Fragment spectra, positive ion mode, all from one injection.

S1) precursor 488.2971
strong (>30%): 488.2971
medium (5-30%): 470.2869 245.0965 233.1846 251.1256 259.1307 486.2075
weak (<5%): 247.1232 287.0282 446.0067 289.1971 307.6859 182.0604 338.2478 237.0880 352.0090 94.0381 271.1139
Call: Tentative composition C26H43NNaO6+. A better scan would help confirm this. Retention time: 3.0 min.

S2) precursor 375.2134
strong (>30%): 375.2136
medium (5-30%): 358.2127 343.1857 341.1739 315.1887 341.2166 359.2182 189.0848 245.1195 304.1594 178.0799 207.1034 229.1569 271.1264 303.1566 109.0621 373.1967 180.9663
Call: Tentative composition C20H32NaO5+. Retention time: 3.2 min.

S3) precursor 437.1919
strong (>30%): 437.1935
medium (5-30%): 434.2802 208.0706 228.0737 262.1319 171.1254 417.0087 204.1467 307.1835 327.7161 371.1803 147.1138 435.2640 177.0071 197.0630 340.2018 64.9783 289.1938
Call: Tentative composition C24H30NaO6+. Another ion of the same compound would help confirm this. Retention time: 3.8 min.

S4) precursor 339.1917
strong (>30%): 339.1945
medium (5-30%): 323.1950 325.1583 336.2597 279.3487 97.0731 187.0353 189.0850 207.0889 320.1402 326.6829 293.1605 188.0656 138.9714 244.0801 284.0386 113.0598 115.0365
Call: Tentative composition C20H28NaO3+. Another ion of the same compound would help confirm this. Some main peaks are unassigned, so the spectrum may be mixed. Retention time: 5.0 min.

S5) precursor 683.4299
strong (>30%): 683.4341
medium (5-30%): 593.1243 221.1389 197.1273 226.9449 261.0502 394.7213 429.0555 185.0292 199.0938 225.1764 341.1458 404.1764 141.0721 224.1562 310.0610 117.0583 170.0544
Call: Tentative composition C35H64NaO11+. Another ion of the same compound would help confirm this. Retention time: 6.0 min.

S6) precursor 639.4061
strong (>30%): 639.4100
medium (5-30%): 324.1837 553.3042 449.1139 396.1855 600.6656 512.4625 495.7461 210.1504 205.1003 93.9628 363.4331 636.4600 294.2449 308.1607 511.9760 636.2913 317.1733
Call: Tentative composition C33H60NaO10+. Another ion of the same compound would help confirm this. Retention time: 6.1 min.

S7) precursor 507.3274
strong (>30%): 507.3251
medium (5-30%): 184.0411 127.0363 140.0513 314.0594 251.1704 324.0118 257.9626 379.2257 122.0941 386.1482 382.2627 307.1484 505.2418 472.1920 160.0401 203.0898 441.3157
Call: Tentative composition C29H47O7+. A better scan would help confirm this. Retention time: 6.3 min.

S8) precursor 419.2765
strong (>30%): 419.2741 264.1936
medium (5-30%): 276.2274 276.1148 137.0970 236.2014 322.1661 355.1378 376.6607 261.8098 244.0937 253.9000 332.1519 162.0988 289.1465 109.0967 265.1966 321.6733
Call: Tentative composition C23H40NaO5+. Another ion of the same compound would help confirm this. Retention time: 6.4 min.

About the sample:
Organism or sample type: Cyanobacteria
Instrument: maXis
Preparation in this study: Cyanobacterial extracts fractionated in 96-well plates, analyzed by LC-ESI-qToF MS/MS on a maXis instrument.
Method: LC-ESI-qToF MS/MS, maXis
Project: Cyanobacteria
